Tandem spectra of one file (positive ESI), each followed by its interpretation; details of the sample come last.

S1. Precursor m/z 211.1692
95.0859=0.31 C7H11+
107.0858=0.21 C8H11+
109.1014=1.00 C8H13+
119.0856=0.26
133.1011=0.23 C10H13+ loss of C3H10O2
135.1167=0.89 C10H15+ loss of C3H8O2
137.0959=0.21 C9H13O+ loss of C4H10O
167.0700=0.35
175.1479=0.31 C13H19+ loss of 2 H2O
193.1585=0.27 C13H21O+ loss of H2O
-> Ion C13H23O2+, likely [M+H]+ of C13H22O2; structure open. Retention time: 2.7 min.

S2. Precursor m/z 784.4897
87.0445=0.20 C4H7O2+
89.0601=1.00 C4H9O2+ from *CCOCCO
90.0634=0.04
131.0703=0.06 C6H11O3+
133.0858=0.62 C6H13O3+ from *CCOCCOCCO
134.0893=0.05
175.0962=0.04
177.1119=0.18 C8H17O4+ from *CCOCCOCCOCCO
-> [M+NH4]+ of C34H70O18, probably HO-PEG17-OH, OCCOCCOCCOCCOCCOCCOCCOCCOCCOCCOCCOCCOCCOCCOCCOCCOCCO. Class: Organooxygen compounds. Retention time: 2.8 min.
Chance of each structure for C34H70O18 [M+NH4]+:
  HO-PEG17-OH, OCCOCCOCCOCCOCCOCCOCCOCCOCCOCCOCCOCCOCCOCCOCCOCCOCCO, p=87%
  other, p=13%

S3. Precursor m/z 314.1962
99.0444=0.55 C5H7O2+
107.0494=0.16 C7H7O+
123.0442=0.23 C7H7O2+
125.0598=0.21 C7H9O2+
133.0666=0.17
149.0596=1.00 C9H9O2+
151.0392=0.19 C8H7O3+
163.0387=0.35 C9H7O3+
165.0932=0.17
183.1014=0.34 C10H15O3+
-> Best ion formula, uncertain: C16H28NO5+. Retention time: 2.8 min.

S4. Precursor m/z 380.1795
150.0661=0.05 C7H8N3O+
225.1093=0.04
248.1389=1.00 C13H18N3O2+ from *n1ccc2ncc(CC(=O)CCCCC)n2c1=O
249.1422=0.18
363.1776=0.03
-> [M+H]+ of C18H25N3O6, probably CCCCCC(=O)Cc1cnc2ccn(C3OC(CO)C(O)C3O)c(=O)n12. Retention time: 2.8 min.
Chance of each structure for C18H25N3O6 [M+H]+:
  CCCCCC(=O)Cc1cnc2ccn(C3OC(CO)C(O)C3O)c(=O)n12, p=74%
  other, p=26%

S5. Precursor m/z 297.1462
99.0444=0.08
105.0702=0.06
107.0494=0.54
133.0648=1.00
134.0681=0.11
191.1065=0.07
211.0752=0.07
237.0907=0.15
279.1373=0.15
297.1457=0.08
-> Tentative formulas, best first: C12H26O6P+ (54% of fragment height). The first would be C12H25O6P as [M+H]+. Under C12H26O6P+: peaks explained: 191.1065 C12H15O2+, 133.0648 C9H9O+, 107.0494 C7H7O+, 105.0702 C8H9+, 99.0444 C5H7O2+. Retention time: 2.9 min.

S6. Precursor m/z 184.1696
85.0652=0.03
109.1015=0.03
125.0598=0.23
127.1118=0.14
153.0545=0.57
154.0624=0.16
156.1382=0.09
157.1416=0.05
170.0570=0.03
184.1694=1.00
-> Best ion formula, uncertain: C11H22NO+. Retention time: 2.9 min.

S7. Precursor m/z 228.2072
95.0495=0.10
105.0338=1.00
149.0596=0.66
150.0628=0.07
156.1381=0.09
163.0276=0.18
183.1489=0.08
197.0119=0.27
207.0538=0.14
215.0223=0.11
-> Best ion formula, uncertain: C12H26N3O+. This spectrum alone may not be enough to confirm it. Much of the strong signal is not assigned to this ion. Retention time: 3.0 min.

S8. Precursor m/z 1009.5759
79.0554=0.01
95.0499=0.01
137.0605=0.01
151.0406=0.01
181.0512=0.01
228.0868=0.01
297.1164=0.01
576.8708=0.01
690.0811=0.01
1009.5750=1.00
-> Best ion formula, uncertain: C44H90NaO23+. Another ion of the same compound would help confirm this. Retention time: 3.0 min.

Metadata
Source given for the study: drinking fountain
Mass spectrometer: Q Exactive
Preparation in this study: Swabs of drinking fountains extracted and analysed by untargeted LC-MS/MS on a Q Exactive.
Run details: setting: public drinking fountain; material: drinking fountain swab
Title: Wide MS Course Human Habitat Group 5
